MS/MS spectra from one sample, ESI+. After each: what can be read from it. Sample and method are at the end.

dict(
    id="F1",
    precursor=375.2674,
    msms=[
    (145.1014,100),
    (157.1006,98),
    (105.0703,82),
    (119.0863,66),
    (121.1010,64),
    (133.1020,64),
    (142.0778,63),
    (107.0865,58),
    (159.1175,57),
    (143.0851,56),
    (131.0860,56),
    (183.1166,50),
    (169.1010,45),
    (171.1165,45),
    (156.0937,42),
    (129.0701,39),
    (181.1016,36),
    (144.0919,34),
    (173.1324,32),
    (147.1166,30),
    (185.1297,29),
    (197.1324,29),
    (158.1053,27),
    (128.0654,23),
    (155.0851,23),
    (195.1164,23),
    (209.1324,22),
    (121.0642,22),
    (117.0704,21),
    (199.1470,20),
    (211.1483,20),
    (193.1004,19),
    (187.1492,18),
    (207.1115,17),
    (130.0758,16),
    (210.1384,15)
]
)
Best ion formula, uncertain: C27H35O+. This scan alone may not settle the call. (p = 0.68). RT 422 s.
Annotated peaks: 105.0703: C8H9+; 107.0865: C8H11+; 117.0704: C9H9+; 119.0863: C9H11+; 121.0642: C8H9O+; 121.1010: C9H13+; 129.0701: C10H9+; 131.0860: C10H11+; 133.1020: C10H13+; 142.0778: C11H10+•; 143.0851: C11H11+; 145.1014: C11H13+; 147.1166: C11H15+; 155.0851: C12H11+; 156.0937: C12H12+•; 157.1006: C12H13+; 159.1175: C12H15+; 169.1010: C13H13+; 171.1165: C13H15+; 173.1324: C13H17+; 181.1016: C14H13+ (C13H22O lost); 183.1166: C14H15+ (C13H20O lost); 187.1492: C14H19+ (C13H16O lost); 195.1164: C15H15+ (C12H20O lost); 197.1324: C15H17+ (C12H18O lost); 209.1324: C16H17+ (C11H18O lost); 211.1483: C16H19+ (C11H16O lost)
Possible structures (probability): 3-hydroxy-10'-apo-alpha-carotenal, CC(C=CC=O)=CC=CC=C(C)C=CC=C(C)C=CC1C(C)=CC(O)CC1(C)C as [M+H-H2O]+, p=0.08; CC(C=CC=O)=CC=CC=C(C)C=CC=C(C)C=CC1C(C)=CC=CC1(C)C as [M+H]+ (in silico), p=0.05; none of these, p=0.87

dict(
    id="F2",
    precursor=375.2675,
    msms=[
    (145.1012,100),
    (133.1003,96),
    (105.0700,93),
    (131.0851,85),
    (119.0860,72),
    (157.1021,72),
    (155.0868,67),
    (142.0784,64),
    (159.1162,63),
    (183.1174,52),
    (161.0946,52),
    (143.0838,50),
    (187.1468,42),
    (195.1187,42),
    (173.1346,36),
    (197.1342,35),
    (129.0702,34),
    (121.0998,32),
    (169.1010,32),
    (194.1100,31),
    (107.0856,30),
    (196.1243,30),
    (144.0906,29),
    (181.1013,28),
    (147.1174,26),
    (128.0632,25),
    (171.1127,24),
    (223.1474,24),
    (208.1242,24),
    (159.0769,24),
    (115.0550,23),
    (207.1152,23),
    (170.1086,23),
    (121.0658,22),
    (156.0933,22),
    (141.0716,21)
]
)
Best ion formula, uncertain: C27H35O+. This scan alone may not settle the call. (p = 0.71). RT 426 s.
Annotated peaks: 105.0700: C8H9+; 107.0856: C8H11+; 115.0550: C9H7+; 119.0860: C9H11+; 121.0658: C8H9O+; 128.0632: C10H8+•; 129.0702: C10H9+; 131.0851: C10H11+; 133.1003: C10H13+; 142.0784: C11H10+•; 145.1012: C11H13+; 147.1174: C11H15+; 156.0933: C12H12+•; 157.1021: C12H13+; 159.1162: C12H15+; 169.1010: C13H13+; 170.1086: C13H14+•; 181.1013: C14H13+ (C13H22O lost); 183.1174: C14H15+ (C13H20O lost); 194.1100: C15H14+•; 196.1243: C15H16+•; 208.1242: C16H16+•; 223.1474: C17H19+ (C10H16O lost)
Possible structures (probability): 3-hydroxy-10'-apo-alpha-carotenal, CC(C=CC=O)=CC=CC=C(C)C=CC=C(C)C=CC1C(C)=CC(O)CC1(C)C as [M+H-H2O]+, p=0.08; CC(C=CC=O)=CC=CC=C(C)C=CC=C(C)C=CC1C(C)=CC=CC1(C)C as [M+H]+ (in silico), p=0.05; none of these, p=0.87

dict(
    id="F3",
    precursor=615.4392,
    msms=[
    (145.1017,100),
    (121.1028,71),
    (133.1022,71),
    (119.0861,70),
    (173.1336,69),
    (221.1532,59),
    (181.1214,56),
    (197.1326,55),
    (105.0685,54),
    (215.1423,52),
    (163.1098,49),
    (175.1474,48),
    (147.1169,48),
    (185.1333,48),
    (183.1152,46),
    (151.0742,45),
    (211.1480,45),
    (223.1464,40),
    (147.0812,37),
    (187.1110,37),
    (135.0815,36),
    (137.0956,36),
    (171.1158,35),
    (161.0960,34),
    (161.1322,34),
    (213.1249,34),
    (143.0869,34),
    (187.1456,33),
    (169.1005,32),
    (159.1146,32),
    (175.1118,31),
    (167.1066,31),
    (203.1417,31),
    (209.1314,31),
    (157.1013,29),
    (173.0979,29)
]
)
Best ion formula, uncertain: C41H59O4+. (p = 0.64). RT 426 s.
Annotated peaks: 119.0861: C9H11+; 133.1022: C10H13+; 135.0815: C9H11O+; 137.0956: C9H13O+; 145.1017: C11H13+; 147.0812: C10H11O+; 147.1169: C11H15+; 157.1013: C12H13+; 161.0960: C11H13O+; 161.1322: C12H17+; 167.1066: C10H15O2+; 169.1005: C13H13+; 173.1336: C13H17+; 175.1118: C12H15O+; 175.1474: C13H19+; 185.1333: C14H17+; 187.1110: C13H15O+; 197.1326: C15H17+; 211.1480: C16H19+; 215.1423: C15H19O+; 221.1532: C14H21O2+

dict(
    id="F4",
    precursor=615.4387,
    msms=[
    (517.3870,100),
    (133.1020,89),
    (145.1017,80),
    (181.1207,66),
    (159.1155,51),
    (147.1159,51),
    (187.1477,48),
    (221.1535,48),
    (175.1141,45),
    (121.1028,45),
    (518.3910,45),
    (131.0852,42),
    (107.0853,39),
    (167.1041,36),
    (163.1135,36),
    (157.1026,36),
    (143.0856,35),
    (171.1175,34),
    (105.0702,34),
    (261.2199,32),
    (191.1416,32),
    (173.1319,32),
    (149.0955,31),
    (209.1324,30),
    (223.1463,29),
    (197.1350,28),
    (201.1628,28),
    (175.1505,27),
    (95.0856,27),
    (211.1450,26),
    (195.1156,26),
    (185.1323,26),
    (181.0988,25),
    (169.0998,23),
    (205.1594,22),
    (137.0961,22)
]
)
Small ions: 173.1319 C13H17+, 171.1175 C13H15+, 145.1017 C11H13+, 143.0856 C11H11+, 133.1020 C10H13+, 131.0852 C10H11+, 107.0853 C8H11+, 105.0702 C8H9+, 95.0856 C7H11+. No confident formula. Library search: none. RT 428 s.

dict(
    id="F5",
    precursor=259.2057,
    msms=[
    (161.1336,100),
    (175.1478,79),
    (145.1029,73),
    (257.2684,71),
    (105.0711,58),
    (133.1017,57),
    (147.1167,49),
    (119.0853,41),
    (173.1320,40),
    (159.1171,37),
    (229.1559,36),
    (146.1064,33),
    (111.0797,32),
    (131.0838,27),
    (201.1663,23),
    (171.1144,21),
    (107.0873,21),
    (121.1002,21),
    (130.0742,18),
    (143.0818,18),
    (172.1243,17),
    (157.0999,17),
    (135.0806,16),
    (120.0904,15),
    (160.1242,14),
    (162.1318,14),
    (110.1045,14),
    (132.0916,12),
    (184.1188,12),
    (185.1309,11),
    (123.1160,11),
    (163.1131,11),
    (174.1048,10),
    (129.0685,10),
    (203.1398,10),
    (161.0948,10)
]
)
Best ion formula, uncertain: C18H27O+. This scan alone may not settle the call. RT 429 s.

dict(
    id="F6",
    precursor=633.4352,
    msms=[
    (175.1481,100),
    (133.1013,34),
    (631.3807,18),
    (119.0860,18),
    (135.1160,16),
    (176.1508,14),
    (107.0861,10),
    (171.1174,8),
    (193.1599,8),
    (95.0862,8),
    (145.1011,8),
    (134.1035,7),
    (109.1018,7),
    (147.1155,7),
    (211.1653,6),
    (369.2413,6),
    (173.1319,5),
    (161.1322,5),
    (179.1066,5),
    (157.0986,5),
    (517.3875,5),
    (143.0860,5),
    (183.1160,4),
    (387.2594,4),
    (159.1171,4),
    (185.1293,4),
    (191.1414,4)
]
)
Best ion formula, uncertain: C37H61O8+. (p = 0.63). RT 429 s.
Annotated peaks: 95.0862: C7H11+; 107.0861: C8H11+; 109.1018: C8H13+; 119.0860: C9H11+; 133.1013: C10H13+; 135.1160: C10H15+; 143.0860: C11H11+; 145.1011: C11H13+; 159.1171: C12H15+; 161.1322: C12H17+; 171.1174: C13H15+; 173.1319: C13H17+; 175.1481: C13H19+; 179.1066: C11H15O2+; 193.1599: C13H21O+; 369.2413: C24H33O3+; 517.3875: C32H53O5+ (C5H8O3 lost)

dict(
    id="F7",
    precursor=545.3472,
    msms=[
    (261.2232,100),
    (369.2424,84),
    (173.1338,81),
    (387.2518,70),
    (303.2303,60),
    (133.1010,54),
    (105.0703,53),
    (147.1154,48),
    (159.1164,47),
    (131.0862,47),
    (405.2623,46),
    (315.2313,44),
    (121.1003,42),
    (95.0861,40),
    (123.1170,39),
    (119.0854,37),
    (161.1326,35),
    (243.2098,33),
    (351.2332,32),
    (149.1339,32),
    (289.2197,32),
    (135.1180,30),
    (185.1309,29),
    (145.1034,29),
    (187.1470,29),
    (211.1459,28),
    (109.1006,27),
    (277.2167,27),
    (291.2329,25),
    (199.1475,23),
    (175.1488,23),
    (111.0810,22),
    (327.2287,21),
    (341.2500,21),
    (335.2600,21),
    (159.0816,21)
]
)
Best ion formula, uncertain: C32H49O7+. This ion alone may not settle the call. (p = 0.81). RT 432 s.
Annotated peaks: 95.0861: C7H11+; 105.0703: C8H9+; 109.1006: C8H13+; 111.0810: C7H11O+; 119.0854: C9H11+; 123.1170: C9H15+; 131.0862: C10H11+; 133.1010: C10H13+; 159.0816: C11H11O+; 159.1164: C12H15+; 161.1326: C12H17+; 175.1488: C13H19+; 199.1475: C15H19+; 243.2098: C18H27+; 277.2167: C18H29O2+; 291.2329: C19H31O2+; 315.2313: C21H31O2+; 335.2600: C21H35O3+; 351.2332: C24H31O2+ (C8H18O5 lost); 369.2424: C24H33O3+ (C8H16O4 lost); 387.2518: C24H35O4+ (C8H14O3 lost); 405.2623: C24H37O5+ (C8H12O2 lost)

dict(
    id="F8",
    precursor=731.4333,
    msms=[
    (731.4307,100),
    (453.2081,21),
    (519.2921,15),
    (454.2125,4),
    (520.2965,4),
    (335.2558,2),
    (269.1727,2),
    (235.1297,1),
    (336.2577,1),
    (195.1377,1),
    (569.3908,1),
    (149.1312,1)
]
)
Best ion formula, uncertain: C39H64NaO11+. (p = 0.51). RT 434 s.
Annotated peaks: 195.1377: C12H19O2+; 235.1297: C12H20NaO3+; 269.1727: C13H26NaO4+; 335.2558: C19H36NaO3+; 453.2081: C21H34NaO9+; 519.2921: C27H44NaO8+; 569.3908: C28H57O11+ (C11H7Na lost); 731.4307: precursor

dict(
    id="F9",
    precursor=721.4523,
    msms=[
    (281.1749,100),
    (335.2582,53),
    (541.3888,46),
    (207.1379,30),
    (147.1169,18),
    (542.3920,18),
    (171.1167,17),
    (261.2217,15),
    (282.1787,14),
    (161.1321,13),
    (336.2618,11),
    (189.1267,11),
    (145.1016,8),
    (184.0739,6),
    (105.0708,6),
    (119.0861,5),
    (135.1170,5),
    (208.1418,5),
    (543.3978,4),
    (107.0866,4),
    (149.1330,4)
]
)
Losses from the precursor: C6H12O6 to 541.3888. Small ions: 171.1167 C13H15+, 161.1321 C12H17+, 147.1169 C11H15+, 145.1016 C11H13+, 135.1170 C10H15+, 119.0861 C9H11+, 105.0708 C8H9+. No confident formula. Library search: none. RT 435 s.

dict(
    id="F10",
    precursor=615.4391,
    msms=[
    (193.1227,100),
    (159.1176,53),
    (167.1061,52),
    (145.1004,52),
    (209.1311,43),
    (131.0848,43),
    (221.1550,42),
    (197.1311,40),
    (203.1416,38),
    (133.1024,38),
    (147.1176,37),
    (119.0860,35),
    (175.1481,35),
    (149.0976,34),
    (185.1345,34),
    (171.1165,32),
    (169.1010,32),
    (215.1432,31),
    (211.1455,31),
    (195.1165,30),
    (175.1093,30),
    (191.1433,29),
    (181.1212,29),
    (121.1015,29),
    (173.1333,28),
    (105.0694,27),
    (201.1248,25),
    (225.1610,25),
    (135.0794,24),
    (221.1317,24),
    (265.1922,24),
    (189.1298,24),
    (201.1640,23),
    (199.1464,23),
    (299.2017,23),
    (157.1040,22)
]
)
Composition C41H59O4+; not identified further. This scan alone may not settle the call. (p = 0.93). RT 442 s.
Annotated peaks: 105.0694: C8H9+; 119.0860: C9H11+; 121.1015: C9H13+; 131.0848: C10H11+; 145.1004: C11H13+; 147.1176: C11H15+; 159.1176: C12H15+; 167.1061: C10H15O2+; 169.1010: C13H13+; 171.1165: C13H15+; 173.1333: C13H17+; 175.1481: C13H19+; 191.1433: C13H19O+; 193.1227: C12H17O2+; 195.1165: C15H15+; 201.1640: C15H21+; 215.1432: C15H19O+; 221.1317: C17H17+; 221.1550: C14H21O2+; 299.2017: C20H27O2+

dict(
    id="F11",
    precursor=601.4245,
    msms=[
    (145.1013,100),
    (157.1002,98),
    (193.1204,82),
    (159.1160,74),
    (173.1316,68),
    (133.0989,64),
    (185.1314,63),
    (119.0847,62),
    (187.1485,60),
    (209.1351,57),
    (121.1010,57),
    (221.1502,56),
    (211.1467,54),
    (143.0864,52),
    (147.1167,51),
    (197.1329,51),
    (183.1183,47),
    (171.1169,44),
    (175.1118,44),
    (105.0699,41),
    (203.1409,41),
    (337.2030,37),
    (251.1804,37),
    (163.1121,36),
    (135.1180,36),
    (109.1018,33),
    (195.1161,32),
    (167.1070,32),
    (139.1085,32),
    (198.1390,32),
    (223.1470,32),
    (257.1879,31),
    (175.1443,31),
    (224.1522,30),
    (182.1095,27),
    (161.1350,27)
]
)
Composition C40H57O4+; not identified further. This scan alone may not settle the call. RT 443 s.

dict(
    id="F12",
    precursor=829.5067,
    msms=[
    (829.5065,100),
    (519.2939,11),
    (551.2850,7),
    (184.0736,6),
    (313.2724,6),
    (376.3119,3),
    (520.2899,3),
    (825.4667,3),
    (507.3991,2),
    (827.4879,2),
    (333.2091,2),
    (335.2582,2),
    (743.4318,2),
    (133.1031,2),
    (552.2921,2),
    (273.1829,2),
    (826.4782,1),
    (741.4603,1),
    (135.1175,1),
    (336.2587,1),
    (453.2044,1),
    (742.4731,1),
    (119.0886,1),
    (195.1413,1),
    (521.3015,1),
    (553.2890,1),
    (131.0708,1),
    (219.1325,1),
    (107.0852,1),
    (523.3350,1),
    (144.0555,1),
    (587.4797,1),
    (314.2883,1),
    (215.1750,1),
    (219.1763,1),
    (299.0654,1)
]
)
Small ions: 144.0555 C8H6N3+, 135.1175 C10H15+, 131.0708 C6H11O3+, 107.0852 C8H11+. No confident formula. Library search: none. RT 445 s.

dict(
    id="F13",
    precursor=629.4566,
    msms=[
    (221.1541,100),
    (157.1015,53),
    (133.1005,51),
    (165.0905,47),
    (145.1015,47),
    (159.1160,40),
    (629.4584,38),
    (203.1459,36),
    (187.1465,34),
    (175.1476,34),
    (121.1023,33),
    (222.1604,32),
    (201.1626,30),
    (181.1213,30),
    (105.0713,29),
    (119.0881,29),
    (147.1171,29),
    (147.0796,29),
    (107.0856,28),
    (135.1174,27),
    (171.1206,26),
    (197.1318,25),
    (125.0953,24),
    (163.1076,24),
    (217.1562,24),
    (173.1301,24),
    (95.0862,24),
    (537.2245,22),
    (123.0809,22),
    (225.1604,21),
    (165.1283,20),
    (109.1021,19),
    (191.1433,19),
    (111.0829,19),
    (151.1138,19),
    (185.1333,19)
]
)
Best ion formula, uncertain: C42H61O4+. (p = 0.59). RT 446 s.
Annotated peaks: 95.0862: C7H11+; 107.0856: C8H11+; 109.1021: C8H13+; 121.1023: C9H13+; 123.0809: C8H11O+; 125.0953: C8H13O+; 133.1005: C10H13+; 135.1174: C10H15+; 145.1015: C11H13+; 147.1171: C11H15+; 157.1015: C12H13+; 165.0905: C10H13O2+; 165.1283: C11H17O+; 175.1476: C13H19+; 185.1333: C14H17+; 191.1433: C13H19O+; 197.1318: C15H17+; 221.1541: C14H21O2+; 629.4584: precursor

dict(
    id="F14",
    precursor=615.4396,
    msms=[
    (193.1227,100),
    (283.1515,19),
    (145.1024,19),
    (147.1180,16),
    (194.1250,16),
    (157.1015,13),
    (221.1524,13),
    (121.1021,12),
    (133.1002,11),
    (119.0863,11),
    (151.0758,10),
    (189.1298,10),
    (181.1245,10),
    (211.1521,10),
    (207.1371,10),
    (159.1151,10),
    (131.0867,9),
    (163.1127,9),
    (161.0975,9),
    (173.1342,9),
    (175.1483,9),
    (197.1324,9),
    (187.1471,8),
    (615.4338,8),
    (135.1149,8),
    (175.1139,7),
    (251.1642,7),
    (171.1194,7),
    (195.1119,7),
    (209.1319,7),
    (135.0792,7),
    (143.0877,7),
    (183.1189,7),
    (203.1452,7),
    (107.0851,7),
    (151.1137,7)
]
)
Small ions: 163.1127 C11H15O+, 157.1015 C12H13+, 121.1021 C9H13+, 119.0863 C9H11+, 107.0851 C8H11+. No confident formula. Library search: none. RT 447 s.

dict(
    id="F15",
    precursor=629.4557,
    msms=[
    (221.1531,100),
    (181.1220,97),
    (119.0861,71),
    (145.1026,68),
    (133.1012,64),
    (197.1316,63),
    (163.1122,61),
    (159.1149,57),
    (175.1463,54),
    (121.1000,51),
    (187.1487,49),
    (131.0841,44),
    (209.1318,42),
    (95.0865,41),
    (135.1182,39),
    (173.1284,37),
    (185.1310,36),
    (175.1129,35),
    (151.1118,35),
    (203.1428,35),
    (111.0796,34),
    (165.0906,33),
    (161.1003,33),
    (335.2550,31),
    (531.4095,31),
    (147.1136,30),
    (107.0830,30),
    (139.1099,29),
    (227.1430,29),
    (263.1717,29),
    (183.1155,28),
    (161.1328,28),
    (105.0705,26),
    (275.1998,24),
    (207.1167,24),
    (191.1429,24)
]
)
Best ion formula, uncertain: C42H61O4+. Likely class: Prenol lipids. (p = 0.81). RT 448 s.
Annotated peaks: 95.0865: C7H11+; 105.0705: C8H9+; 111.0796: C7H11O+; 119.0861: C9H11+; 133.1012: C10H13+; 151.1118: C10H15O+; 161.1328: C12H17+; 163.1122: C11H15O+; 165.0906: C10H13O2+; 175.1129: C12H15O+; 181.1220: C11H17O2+; 187.1487: C14H19+; 191.1429: C13H19O+; 203.1428: C14H19O+; 207.1167: C16H15+; 209.1318: C16H17+; 221.1531: C14H21O2+; 227.1430: C16H19O+; 275.1998: C18H27O2+

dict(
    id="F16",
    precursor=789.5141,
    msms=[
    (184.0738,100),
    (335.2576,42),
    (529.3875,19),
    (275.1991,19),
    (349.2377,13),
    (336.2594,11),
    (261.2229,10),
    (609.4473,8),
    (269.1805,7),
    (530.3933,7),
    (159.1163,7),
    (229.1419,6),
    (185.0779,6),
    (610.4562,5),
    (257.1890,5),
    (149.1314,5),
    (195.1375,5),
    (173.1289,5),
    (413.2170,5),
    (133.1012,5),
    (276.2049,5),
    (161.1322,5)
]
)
Small ions: 173.1289 C8H17N2O2+, 159.1163 C12H15+. No confident formula. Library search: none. RT 450 s.

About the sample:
Species: Acer (maple)
Acquired on: maXis
This injection: method: C18 reversed phase LC, maXis Q-TOF, ESI positive; material: maple leaves; extract: dichloromethane-methanol (2:1)
Project: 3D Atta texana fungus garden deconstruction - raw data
